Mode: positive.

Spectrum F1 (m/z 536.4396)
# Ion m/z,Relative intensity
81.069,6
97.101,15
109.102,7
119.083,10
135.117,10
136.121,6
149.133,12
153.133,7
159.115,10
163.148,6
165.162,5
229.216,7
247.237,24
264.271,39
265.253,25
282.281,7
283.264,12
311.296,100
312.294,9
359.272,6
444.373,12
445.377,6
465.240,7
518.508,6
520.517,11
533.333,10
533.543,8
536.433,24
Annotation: By mass alone: 149.133 C11H17+, 135.117 C10H15+, 109.102 C8H13+, 97.101 C7H13+. tR 9.3 min.

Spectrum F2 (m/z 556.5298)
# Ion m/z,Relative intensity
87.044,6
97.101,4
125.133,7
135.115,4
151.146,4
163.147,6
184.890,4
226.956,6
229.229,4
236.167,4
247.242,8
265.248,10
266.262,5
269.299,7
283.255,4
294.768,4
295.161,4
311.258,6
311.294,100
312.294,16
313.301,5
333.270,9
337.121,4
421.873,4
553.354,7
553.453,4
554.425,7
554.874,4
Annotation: Tentatively FAHFA 34:0, CCCCCCCCCCCCCCCC(=O)OC(CCCCCCCCC)CCCCCCCC(=O)O or a related isomer (C34H66O4, [M+NH4]+). Class: Fatty Acyls. (p = 0.65). tR 9.2 min.
Fragment ions: 87.044 = C4H7O2+; 97.101 = C7H13+; 125.133 = C9H17+; 247.242 = C18H31+; 311.294 = C20H39O2+

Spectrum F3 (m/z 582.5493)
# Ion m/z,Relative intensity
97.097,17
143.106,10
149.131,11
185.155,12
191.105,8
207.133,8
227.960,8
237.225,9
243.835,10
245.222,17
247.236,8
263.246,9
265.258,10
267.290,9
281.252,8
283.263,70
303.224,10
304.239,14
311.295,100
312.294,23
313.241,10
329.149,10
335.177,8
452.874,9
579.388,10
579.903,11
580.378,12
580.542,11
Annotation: Ion formula probably C36H72NO4+. (p = 0.75). tR 9.3 min.
Fragment ions: 143.106 = C8H15O2+; 191.105 = C12H15O2+; 283.263 = C18H35O2+; 311.295 = C20H39O2+

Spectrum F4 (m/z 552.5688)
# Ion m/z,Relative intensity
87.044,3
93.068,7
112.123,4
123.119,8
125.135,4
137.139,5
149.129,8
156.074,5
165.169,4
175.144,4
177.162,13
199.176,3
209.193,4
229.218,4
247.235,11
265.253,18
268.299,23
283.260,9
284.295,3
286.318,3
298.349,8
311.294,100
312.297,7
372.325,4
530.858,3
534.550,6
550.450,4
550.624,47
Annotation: Ion formula probably C36H74NO2+. This scan alone may not settle the call. (p = 0.71). tR 9.3 min.
Structure candidates for C36H73NO2 [M+H]+, most likely first: N-[(2S,3R)-3-hydroxyoctadecan-2-yl]octadecanamide, CCCCCCCCCCCCCCCCCC(=O)NC(C)C(O)CCCCCCCCCCCCCCC: 0.16; N-(12-hydroxyoctadecyl)octadecanamide, CCCCCCCCCCCCCCCCCC(=O)NCCCCCCCCCCCC(O)CCCCCC: 0.04; something else: 0.80
Fragment ions: 265.253 = C18H33O+; 268.299 = C18H38N+; 298.349 = C20H44N+; 311.294 = C20H39O2+

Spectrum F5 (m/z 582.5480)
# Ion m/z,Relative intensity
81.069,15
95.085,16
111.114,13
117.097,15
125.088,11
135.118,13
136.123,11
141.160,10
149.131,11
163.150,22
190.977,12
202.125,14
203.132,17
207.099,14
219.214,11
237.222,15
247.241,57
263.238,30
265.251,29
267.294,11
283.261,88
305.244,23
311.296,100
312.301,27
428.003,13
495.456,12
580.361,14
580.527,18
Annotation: Ion formula probably C36H72NO4+. tR 9.3 min.

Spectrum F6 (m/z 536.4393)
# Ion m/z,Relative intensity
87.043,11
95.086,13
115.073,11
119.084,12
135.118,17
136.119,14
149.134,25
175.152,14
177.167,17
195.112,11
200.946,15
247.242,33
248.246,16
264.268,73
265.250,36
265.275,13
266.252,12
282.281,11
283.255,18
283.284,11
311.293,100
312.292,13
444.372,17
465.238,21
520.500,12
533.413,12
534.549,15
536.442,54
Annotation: By mass alone: 149.134 C11H17+, 135.118 C10H15+, 95.086 C7H11+, 87.043 C4H7O2+. tR 9.3 min.

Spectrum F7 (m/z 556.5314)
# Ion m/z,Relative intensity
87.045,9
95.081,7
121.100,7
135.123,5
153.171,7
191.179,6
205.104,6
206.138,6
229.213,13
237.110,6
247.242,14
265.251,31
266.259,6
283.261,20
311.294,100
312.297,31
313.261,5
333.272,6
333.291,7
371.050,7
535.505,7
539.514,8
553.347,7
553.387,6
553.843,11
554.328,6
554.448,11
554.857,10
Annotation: Likely formula C34H66O4 ([M+NH4]+, ion C34H70NO4+). Class: Fatty Acyls. (p = 0.76). tR 9.3 min.
Fragment ions: 121.100 = C9H13+; 191.179 = C14H23+; 206.138 = C9H20NO4+; 247.242 = C18H31+; 265.251 = C18H33O+; 311.294 = C20H39O2+

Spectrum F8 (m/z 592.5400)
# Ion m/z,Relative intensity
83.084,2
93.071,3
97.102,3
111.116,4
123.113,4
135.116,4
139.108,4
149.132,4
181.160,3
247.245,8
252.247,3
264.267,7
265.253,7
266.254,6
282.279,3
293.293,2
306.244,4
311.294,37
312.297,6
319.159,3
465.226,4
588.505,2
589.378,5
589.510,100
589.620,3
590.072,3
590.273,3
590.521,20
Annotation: Ion formula probably C38H71O4+. The selected precursor is its M+1 isotope peak. tR 9.4 min.

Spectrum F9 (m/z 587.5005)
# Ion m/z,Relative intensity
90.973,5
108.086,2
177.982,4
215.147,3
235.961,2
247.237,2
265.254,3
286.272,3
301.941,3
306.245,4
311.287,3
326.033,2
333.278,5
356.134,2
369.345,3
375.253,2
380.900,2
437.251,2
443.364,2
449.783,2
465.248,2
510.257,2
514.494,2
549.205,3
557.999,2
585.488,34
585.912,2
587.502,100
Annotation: Ion formula probably C36H68NaO4+. This scan alone may not settle the call. tR 9.2 min.

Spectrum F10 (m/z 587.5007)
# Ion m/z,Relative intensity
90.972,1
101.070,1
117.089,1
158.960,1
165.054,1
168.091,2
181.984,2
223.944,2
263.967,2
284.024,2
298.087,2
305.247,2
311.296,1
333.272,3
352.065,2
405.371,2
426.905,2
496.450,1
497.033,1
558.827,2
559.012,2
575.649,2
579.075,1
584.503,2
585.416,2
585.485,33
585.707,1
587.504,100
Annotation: Ion formula probably C36H68NaO4+. This scan alone may not settle the call. tR 9.3 min.

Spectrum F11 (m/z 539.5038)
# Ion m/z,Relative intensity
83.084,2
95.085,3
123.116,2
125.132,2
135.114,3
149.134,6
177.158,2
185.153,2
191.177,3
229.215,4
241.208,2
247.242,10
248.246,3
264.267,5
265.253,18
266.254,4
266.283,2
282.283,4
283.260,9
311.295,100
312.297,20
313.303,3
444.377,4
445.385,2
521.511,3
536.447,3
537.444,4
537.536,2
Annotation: Ion formula C34H67O4+; adduct and structure open. This scan alone may not settle the call. (p = 0.96). tR 9.3 min.
Fragment ions: 149.134 = C11H17+; 229.215 = C14H29O2+; 247.242 = C18H31+; 265.253 = C18H33O+; 311.295 = C20H39O2+

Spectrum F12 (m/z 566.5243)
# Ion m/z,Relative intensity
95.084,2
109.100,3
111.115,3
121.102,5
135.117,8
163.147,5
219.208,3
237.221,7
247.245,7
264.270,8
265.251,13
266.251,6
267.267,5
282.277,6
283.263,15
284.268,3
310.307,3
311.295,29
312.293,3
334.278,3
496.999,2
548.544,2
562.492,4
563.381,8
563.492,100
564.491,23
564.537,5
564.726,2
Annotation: Ion formula probably C36H69O4+. The selected precursor is its M+1 isotope peak. tR 9.4 min.

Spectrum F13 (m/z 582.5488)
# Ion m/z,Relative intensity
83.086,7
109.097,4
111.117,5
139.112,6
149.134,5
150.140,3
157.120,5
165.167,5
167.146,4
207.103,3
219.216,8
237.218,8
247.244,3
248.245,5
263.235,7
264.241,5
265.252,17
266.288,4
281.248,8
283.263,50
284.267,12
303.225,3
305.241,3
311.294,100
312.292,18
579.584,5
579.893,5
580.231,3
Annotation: Likely formula C36H68O4 ([M+NH4]+, ion C36H72NO4+). (p = 0.75). tR 9.4 min.
Fragment ions: 83.086 = C6H11+; 111.117 = C8H15+; 139.112 = C9H15O+; 263.235 = C18H31O+; 265.252 = C18H33O+; 281.248 = C18H33O2+; 283.263 = C18H35O2+; 311.294 = C20H39O2+; 312.292 = C19H38NO2+

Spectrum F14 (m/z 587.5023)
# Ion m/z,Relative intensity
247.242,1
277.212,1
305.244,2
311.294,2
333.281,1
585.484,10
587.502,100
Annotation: Ion formula C36H68NaO4+; adduct and structure open. tR 9.4 min.

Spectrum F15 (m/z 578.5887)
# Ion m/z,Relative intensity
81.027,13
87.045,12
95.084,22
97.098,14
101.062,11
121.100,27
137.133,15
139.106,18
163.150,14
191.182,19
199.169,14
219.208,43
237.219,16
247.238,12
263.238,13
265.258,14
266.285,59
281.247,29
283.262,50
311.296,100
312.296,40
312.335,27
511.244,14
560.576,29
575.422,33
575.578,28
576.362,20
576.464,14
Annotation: Precursor loses H2O to 560.576. Tentative formulas, best first: C38H76NO2+ (score 0.84, explains 42%). Assuming C38H76NO2+: main product ions: 560.576 C38H74NO+, 311.296 C20H39O2+, 283.262 C18H35O2+, 281.247 C18H33O2+, 266.285 C18H36N+, 263.238 C18H31O+, 199.169 C12H23O2+, 137.133 C10H17+, 121.100 C9H13+, 87.045 C4H7O2+. tR 9.4 min.

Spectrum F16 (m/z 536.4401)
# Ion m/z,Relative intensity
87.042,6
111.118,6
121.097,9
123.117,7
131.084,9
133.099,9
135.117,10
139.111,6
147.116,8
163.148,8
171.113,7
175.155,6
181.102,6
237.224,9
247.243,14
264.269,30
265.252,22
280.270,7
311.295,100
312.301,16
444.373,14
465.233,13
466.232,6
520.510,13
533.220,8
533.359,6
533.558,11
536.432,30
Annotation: By mass alone: 135.117 C10H15+, 123.117 C9H15+, 111.118 C8H15+. tR 9.3 min.

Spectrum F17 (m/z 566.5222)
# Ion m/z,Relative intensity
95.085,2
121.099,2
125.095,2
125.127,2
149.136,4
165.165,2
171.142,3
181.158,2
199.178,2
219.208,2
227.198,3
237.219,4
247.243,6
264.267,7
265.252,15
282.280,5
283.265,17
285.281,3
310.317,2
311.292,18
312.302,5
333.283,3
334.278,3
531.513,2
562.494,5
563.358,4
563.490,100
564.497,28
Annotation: Ion formula probably C36H69O4+. The selected precursor is its M+1 isotope peak. tR 9.4 min.

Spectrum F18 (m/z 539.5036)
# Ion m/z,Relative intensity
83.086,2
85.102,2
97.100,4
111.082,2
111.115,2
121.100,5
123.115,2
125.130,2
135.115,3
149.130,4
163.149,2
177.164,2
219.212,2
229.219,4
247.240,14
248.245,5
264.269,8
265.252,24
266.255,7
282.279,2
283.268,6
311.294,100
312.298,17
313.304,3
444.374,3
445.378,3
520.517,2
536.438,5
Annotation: Ion formula C34H67O4+; adduct and structure open. This scan alone may not settle the call. (p = 0.90). tR 9.4 min.
Fragment ions: 121.100 = C9H13+; 265.252 = C18H33O+; 311.294 = C20H39O2+

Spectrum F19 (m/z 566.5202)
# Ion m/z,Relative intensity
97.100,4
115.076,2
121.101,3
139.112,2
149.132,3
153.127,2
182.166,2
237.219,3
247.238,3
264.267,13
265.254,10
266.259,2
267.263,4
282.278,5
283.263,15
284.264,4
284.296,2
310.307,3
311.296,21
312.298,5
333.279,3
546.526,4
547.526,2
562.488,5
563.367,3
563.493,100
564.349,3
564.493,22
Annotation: Ion formula probably C36H69O4+. The selected precursor is its M+1 isotope peak. tR 9.4 min.

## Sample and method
Mass spectrometer: impact
Run type: blank
Method: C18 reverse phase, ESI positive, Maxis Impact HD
Data set: Malawi Legume Study
Tags: Stool, metabolomics
